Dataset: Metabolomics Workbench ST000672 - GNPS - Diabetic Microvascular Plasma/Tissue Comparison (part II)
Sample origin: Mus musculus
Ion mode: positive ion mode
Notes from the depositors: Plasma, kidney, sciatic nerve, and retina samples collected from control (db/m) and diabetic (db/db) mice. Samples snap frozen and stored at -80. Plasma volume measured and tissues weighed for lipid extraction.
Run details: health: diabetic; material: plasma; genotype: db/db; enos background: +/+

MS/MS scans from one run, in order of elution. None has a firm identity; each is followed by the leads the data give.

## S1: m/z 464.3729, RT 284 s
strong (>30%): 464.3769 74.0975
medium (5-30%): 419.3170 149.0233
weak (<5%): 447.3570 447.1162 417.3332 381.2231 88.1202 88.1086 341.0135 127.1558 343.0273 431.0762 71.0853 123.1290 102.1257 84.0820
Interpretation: Best ion formula, uncertain: C28H50NO4+. This scan alone may not settle the call. Confidence 0.83.
Peaks: 74.0975 = C4H12N+; 149.0233 = C8H5O3+; 419.3170 = C26H43O4+; 464.3769 = C28H50NO4+ precursor

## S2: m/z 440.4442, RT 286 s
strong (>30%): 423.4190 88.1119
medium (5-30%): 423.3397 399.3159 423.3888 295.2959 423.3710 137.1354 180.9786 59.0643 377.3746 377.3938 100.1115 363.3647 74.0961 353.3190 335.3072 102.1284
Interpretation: Best ion formula, uncertain: C28H58NO2+. Confidence 0.90.
Peaks: 363.3647 = C25H47O+; 423.4190 = C28H55O2+

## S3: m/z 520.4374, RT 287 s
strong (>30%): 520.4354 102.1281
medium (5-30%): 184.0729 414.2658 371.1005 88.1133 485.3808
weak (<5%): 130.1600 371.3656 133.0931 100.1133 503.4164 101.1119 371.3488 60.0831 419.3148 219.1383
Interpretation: Small ions: 130.1600 C8H20N+, 102.1281 C6H16N+. Formula candidates: C29H62NO4S+ (48% of fragment height); C32H58NO4+ (46% of fragment height).

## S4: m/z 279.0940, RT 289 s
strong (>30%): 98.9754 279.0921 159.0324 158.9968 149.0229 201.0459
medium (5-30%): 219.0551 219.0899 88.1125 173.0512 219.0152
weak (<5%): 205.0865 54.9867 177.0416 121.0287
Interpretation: The ion is C18H16OP+. Much of the strong signal is not assigned to this ion.

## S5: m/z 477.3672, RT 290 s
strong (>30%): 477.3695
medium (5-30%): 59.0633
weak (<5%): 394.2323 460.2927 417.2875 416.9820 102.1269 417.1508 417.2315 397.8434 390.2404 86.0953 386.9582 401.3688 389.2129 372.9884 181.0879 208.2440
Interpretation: Best ion formula, uncertain: C28H49N2O4+. Another ion of the same compound would help confirm this.

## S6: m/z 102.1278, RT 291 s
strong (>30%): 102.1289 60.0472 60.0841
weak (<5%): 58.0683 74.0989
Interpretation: Best ion formula, uncertain: C6H16N+.

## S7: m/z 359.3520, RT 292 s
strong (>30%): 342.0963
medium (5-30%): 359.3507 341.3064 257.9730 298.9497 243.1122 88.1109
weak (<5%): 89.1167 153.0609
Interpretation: Best ion formula, uncertain: C22H47O3+. Another ion of the same compound would help confirm this.

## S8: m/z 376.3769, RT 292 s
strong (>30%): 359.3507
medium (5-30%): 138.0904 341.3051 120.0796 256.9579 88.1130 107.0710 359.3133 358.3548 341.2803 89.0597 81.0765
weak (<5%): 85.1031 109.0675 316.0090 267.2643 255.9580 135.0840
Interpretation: Precursor loses NH3 to 359.3507. Small ions: 107.0710 C4H11O3+, 89.0597 C4H9O2+, 88.1130 C5H14N+.
